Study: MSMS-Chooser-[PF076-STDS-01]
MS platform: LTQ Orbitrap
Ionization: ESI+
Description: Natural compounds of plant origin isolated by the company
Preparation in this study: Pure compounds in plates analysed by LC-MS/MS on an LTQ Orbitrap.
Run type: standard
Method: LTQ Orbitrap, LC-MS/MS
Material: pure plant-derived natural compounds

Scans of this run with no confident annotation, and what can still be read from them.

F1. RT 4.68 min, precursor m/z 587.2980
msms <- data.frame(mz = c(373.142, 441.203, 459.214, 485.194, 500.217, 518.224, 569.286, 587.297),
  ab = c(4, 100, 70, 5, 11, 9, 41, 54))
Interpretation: Formula candidates: C31H43N2O9+ (89% of fragment height); C29H44N2NaO9+ (96% of fragment height). The first would be C31H42N2O9 as [M+H]+. If C31H43N2O9+: peaks explained: 569.286 C31H41N2O8+, 485.194 C25H29N2O8+, 459.214 C24H31N2O7+, 441.203 C24H29N2O6+, 373.142 C19H21N2O6+.

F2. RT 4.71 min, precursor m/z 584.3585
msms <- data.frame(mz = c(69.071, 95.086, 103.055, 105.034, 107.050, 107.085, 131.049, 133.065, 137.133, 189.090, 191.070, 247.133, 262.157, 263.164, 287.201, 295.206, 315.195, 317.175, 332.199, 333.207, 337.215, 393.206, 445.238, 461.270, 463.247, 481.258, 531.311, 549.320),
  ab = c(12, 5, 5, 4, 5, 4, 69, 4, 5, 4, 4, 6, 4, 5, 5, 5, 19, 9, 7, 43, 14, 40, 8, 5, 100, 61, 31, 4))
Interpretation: Unknown.

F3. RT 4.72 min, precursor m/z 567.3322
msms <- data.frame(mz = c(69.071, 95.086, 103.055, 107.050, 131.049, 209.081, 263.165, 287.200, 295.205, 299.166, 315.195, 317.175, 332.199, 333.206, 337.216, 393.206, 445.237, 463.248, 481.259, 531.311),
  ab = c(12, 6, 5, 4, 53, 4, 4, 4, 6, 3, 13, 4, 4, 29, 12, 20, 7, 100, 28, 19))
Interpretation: Tentative composition C34H47O7+.
Chance of each structure for C34H46O7 [M+H]+: 0.14 25-Cinnamoyl-vulgaroside, CC1(C)CCCC2(C)C1CCC1(C)C(CC(O)C3=CC(=O)OC3OC(=O)C=Cc3ccccc3)C(O)(CO)CCC21; 0.86 other
Peaks: 69.071 C5H9+; 95.086 C7H11+; 103.055 C8H7+; 131.049 C9H7O+; 263.165 C16H23O3+; 295.205 C21H27O+; 315.195 C20H27O3+; 317.175 C19H25O4+; 333.206 C20H29O4+; 337.216 C23H29O2+; 393.206 C25H29O4+; 463.248 C29H35O5+; 481.259 C29H37O6+ (loss of C5H10O); 531.311 C34H43O5+ (loss of 2 H2O)

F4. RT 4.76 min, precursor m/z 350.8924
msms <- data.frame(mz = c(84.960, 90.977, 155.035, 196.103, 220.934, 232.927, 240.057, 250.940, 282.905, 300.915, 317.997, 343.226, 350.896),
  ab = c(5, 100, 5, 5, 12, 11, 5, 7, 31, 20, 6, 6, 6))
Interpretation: Likely inorganic or metal-containing ion.

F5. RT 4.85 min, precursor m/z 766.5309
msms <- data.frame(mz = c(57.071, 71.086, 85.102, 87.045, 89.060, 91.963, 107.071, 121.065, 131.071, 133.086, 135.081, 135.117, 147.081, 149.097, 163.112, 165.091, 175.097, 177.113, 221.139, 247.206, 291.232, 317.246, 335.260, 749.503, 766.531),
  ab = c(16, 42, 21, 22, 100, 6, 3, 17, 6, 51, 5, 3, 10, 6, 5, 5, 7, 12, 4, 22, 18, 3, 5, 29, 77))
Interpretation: [M+NH4]+ of C39H72O13; a weak lead is CCCCCCCCCc1ccc(OCCOCCOCCOCCOCCOCCOCCOCCOCCOCCOCCOCCO)cc1 or something close to it.
Chance of each structure for C39H72O13 [M+NH4]+: 0.34 CCCCCCCCCc1ccc(OCCOCCOCCOCCOCCOCCOCCOCCOCCOCCOCCOCCO)cc1; 0.10 CCCCCCC(C)(C)c1ccc(OCCOCCOCCOCCOCCOCCOCCOCCOCCOCCOCCOCCO)cc1; 0.06 CCC(C)CCC(CC)c1ccc(OCCOCCOCCOCCOCCOCCOCCOCCOCCOCCOCCOCCO)cc1; 0.03 CCCCC(CCCC)c1ccc(OCCOCCOCCOCCOCCOCCOCCOCCOCCOCCOCCOCCO)cc1; 0.47 other
Peaks: 57.071 C4H9+; 71.086 C5H11+; 85.102 C6H13+; 87.045 C4H7O2+; 89.060 C4H9O2+; 121.065 C8H9O+; 131.071 C6H11O3+; 133.086 C6H13O3+; 135.081 C9H11O+; 147.081 C10H11O+; 149.097 C10H13O+; 163.112 C11H15O+; 165.091 C10H13O2+; 175.097 C8H15O4+; 177.113 C8H17O4+; 247.206 C17H27O+; 291.232 C19H31O2+; 335.260 C21H35O3+; 749.503 C39H73O13+ (loss of NH3); 766.531 C39H76NO13+ precursor

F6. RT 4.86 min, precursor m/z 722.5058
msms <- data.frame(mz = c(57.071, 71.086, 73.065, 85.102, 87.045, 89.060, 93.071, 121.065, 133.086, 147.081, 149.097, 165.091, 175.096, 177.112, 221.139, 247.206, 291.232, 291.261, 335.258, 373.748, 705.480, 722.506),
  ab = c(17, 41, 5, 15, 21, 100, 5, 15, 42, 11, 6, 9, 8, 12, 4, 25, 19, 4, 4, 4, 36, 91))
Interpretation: [M+NH4]+ of C37H68O12; a weak lead is CCCCCCCCCc1ccc(OCCOCCOCCOCCOCCOCCOCCOCCOCCOCCOCCO)cc1 or something close to it.
Chance of each structure for C37H68O12 [M+NH4]+: 0.37 CCCCCCCCCc1ccc(OCCOCCOCCOCCOCCOCCOCCOCCOCCOCCOCCO)cc1; 0.11 CCCCCCC(C)(C)c1ccc(OCCOCCOCCOCCOCCOCCOCCOCCOCCOCCOCCO)cc1; 0.06 CCC(C)CCC(CC)c1ccc(OCCOCCOCCOCCOCCOCCOCCOCCOCCOCCOCCO)cc1; 0.46 other
Peaks: 57.071 C4H9+; 71.086 C5H11+; 73.065 C4H9O+; 85.102 C6H13+; 87.045 C4H7O2+; 89.060 C4H9O2+; 93.071 C7H9+; 121.065 C8H9O+; 133.086 C6H13O3+; 147.081 C10H11O+; 149.097 C10H13O+; 165.091 C10H13O2+; 175.096 C8H15O4+; 177.112 C8H17O4+; 221.139 C10H21O5+; 247.206 C17H27O+; 291.232 C19H31O2+; 705.480 C37H69O12+ (loss of NH3); 722.506 C37H72NO12+ precursor

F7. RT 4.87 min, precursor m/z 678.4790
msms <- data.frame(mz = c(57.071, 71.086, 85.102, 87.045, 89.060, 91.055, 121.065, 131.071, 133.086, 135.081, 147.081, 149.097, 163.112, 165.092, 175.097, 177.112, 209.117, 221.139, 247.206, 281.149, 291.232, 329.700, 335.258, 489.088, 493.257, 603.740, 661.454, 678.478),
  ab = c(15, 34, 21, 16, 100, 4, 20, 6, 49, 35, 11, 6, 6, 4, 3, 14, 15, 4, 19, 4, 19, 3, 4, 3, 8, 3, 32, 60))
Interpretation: [M+NH4]+ of C35H64O11; a weak lead is CC(C)CCCCCCc1ccc(OCCOCCOCCOCCOCCOCCOCCOCCOCCOCCO)cc1 or something close to it. Likely class: Phenol ethers.
Chance of each structure for C35H64O11 [M+NH4]+: 0.29 CCCCCCCCCc1ccc(OCCOCCOCCOCCOCCOCCOCCOCCOCCOCCO)cc1; 0.14 CCCCCCC(C)(C)c1ccc(OCCOCCOCCOCCOCCOCCOCCOCCOCCOCCO)cc1; 0.06 CC(C)C(C)CC(C)(C)c1ccc(OCCOCCOCCOCCOCCOCCOCCOCCOCCOCCO)cc1; 0.03 CC(C)CCCCCCc1ccc(OCCOCCOCCOCCOCCOCCOCCOCCOCCOCCO)cc1; 0.48 other
Peaks: 57.071 C4H9+; 71.086 C5H11+; 85.102 C6H13+; 87.045 C4H7O2+; 89.060 C4H9O2+; 121.065 C8H9O+; 131.071 C6H11O3+; 133.086 C6H13O3+; 135.081 C9H11O+; 147.081 C10H11O+; 149.097 C10H13O+; 163.112 C11H15O+; 177.112 C8H17O4+; 209.117 C12H17O3+; 221.139 C10H21O5+; 247.206 C17H27O+; 291.232 C19H31O2+; 661.454 C35H65O11+ (loss of NH3); 678.478 C35H68NO11+ precursor

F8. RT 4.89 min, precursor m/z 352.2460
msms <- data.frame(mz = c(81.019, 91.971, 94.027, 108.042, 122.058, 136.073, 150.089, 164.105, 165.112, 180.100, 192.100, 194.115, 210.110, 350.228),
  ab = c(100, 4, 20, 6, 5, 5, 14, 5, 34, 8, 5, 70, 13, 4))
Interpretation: C18H35NNaO4+; most likely C18H35NO4 as [M+Na]+. No structure assigned.
Chance of each structure for C18H35NO4 [M+Na]+: 0.19 CCCCCCCCC1OOC(CCCCCCCC(N)=O)O1 (in silico); 0.81 other
Peaks: 81.019 CH5O4+; 94.027 C3H5NNaO+; 108.042 C4H7NNaO+; 122.058 C5H9NNaO+; 136.073 C6H11NNaO+; 150.089 C7H13NNaO+; 164.105 C8H15NNaO+; 165.112 C7H17O4+; 180.100 C8H15NNaO2+; 192.100 C9H15NNaO2+; 194.115 C9H17NNaO2+; 210.110 C9H17NNaO3+

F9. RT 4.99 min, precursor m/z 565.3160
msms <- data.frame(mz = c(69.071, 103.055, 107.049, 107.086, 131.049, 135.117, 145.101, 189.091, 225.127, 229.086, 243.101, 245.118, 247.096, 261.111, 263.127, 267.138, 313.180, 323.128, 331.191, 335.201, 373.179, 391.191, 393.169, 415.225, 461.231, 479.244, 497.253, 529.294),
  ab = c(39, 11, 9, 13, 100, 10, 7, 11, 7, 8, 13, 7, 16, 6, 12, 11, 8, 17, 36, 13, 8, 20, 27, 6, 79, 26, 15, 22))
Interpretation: Tentative composition C34H45O7+.
Peaks: 69.071 C5H9+; 103.055 C8H7+; 107.049 C7H7O+; 107.086 C8H11+; 131.049 C9H7O+; 135.117 C10H15+; 145.101 C11H13+; 189.091 C12H13O2+; 225.127 C16H17O+; 229.086 C14H13O3+; 243.101 C15H15O3+; 245.118 C15H17O3+; 247.096 C14H15O4+; 267.138 C18H19O2+; 313.180 C20H25O3+; 323.128 C20H19O4+; 331.191 C20H27O4+; 335.201 C23H27O2+; 373.179 C25H25O3+; 391.191 C25H27O4+; 393.169 C24H25O5+; 461.231 C29H33O5+; 479.244 C29H35O6+ (loss of C5H10O); 497.253 C29H37O7+ (loss of C5H8); 529.294 C34H41O5+ (loss of 2 H2O)

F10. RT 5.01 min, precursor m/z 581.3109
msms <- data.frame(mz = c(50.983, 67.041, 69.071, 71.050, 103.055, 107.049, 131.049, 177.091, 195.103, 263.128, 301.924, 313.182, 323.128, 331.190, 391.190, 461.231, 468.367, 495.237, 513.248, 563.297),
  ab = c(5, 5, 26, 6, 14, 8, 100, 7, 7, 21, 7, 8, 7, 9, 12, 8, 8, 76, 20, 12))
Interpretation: Neutral losses: C5H8 to 513.248. Formula candidates: C32H46NaO8+ (90% of fragment height); C29H45N2O10+ (90% of fragment height).

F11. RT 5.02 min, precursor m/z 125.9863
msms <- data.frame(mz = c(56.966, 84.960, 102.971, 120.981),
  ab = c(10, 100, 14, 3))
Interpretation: Reads as calcium adduct ion (CaC3H4NO2+).

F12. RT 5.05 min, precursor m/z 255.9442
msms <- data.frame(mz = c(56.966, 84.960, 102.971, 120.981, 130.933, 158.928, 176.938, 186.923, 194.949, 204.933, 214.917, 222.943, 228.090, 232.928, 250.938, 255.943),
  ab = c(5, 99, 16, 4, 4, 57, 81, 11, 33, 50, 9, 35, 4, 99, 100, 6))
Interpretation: Likely inorganic or metal-containing ion.

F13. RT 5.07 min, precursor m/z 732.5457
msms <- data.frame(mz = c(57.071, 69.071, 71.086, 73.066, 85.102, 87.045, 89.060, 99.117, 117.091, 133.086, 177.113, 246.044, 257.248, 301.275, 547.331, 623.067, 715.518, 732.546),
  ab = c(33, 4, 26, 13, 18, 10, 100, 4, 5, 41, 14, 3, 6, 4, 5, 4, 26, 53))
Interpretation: [M+NH4]+ of C36H74O13; a weak lead is CCCCCCCCCCCCOCCOCCOCCOCCOCCOCCOCCOCCOCCOCCOCCOCCO or something close to it. Likely class: Organooxygen compounds.
Chance of each structure for C36H74O13 [M+NH4]+: 0.54 CCCCCCCCCCCCOCCOCCOCCOCCOCCOCCOCCOCCOCCOCCOCCOCCO; 0.46 other
Peaks: 57.071 C4H9+; 69.071 C5H9+; 71.086 C5H11+; 73.066 C4H9O+; 85.102 C6H13+; 87.045 C4H7O2+; 89.060 C4H9O2+; 117.091 C6H13O2+; 133.086 C6H13O3+; 177.113 C8H17O4+; 257.248 C16H33O2+; 547.331 C24H51O13+; 715.518 C36H75O13+ (loss of NH3); 732.546 C36H78NO13+ precursor

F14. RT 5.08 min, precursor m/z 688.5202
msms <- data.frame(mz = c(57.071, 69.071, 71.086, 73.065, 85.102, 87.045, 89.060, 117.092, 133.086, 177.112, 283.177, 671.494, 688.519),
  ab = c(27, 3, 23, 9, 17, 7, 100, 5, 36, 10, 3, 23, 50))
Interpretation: [M+NH4]+ of C34H70O12; a weak lead is CCCCCCCCCCCCOCCOCCOCCOCCOCCOCCOCCOCCOCCOCCOCCO or something close to it. Likely class: Organooxygen compounds.
Chance of each structure for C34H70O12 [M+NH4]+: 0.56 CCCCCCCCCCCCOCCOCCOCCOCCOCCOCCOCCOCCOCCOCCOCCO; 0.44 other
Peaks: 57.071 C4H9+; 71.086 C5H11+; 73.065 C4H9O+; 85.102 C6H13+; 87.045 C4H7O2+; 89.060 C4H9O2+; 117.092 C6H13O2+; 133.086 C6H13O3+; 177.112 C8H17O4+; 671.494 C34H71O12+ (loss of NH3); 688.519 C34H74NO12+ precursor

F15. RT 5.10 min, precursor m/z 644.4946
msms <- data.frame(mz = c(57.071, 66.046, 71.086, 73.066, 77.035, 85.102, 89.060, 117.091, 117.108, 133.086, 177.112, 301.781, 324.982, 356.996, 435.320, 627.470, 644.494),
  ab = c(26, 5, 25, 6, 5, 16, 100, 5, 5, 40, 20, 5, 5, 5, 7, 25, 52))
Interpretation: [M+NH4]+ of C32H66O11; a weak lead is CCCCCCCCCCCCOCCOCCOCCOCCOCCOCCOCCOCCOCCOCCO or something close to it.
Chance of each structure for C32H66O11 [M+NH4]+: 0.51 CCCCCCCCCCCCOCCOCCOCCOCCOCCOCCOCCOCCOCCOCCO; 0.49 other
Peaks: 57.071 C4H9+; 71.086 C5H11+; 73.066 C4H9O+; 85.102 C6H13+; 89.060 C4H9O2+; 117.091 C6H13O2+; 133.086 C6H13O3+; 177.112 C8H17O4+; 627.470 C32H67O11+ (loss of NH3); 644.494 C32H70NO11+ precursor

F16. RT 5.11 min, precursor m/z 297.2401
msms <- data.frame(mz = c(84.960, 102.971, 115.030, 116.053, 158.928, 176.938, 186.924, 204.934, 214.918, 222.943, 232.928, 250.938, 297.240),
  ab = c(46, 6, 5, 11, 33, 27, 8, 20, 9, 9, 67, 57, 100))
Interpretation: Likely inorganic or metal-containing ion.

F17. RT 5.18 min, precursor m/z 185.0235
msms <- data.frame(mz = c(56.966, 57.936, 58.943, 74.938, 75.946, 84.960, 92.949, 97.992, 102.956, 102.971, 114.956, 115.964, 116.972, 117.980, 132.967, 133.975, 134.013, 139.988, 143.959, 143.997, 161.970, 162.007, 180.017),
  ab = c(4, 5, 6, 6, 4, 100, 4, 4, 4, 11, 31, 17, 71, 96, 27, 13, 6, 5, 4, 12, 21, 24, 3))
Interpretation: Likely inorganic or metal-containing ion.

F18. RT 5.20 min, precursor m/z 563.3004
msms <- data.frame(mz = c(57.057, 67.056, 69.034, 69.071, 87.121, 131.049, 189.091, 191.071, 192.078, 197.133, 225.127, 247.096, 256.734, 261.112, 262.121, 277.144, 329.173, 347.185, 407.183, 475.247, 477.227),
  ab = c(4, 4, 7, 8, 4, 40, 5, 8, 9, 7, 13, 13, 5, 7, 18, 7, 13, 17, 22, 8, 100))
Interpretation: Unassigned.

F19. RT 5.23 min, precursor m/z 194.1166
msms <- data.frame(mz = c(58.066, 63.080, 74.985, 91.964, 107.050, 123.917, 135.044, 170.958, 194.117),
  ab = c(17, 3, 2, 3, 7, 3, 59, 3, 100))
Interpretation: [M]+ of C11H16NO2; best candidate, uncertain: (4-carboxyphenyl)methyl-trimethylazanium, C[N+](C)(C)Cc1ccc(C(=O)O)cc1.
Chance of each structure for C11H16NO2 [M]+: 0.57 (4-carboxyphenyl)methyl-trimethylazanium, C[N+](C)(C)Cc1ccc(C(=O)O)cc1; 0.06 (3-carboxyphenyl)methyl-trimethylazanium, C[N+](C)(C)Cc1cccc(C(=O)O)c1; 0.37 other
Peaks: 58.066 C3H8N+; 107.050 C7H7O+ (loss of C4H9NO); 135.044 C8H7O2+ (loss of C3H9N); 194.117 C11H16NO2+ precursor
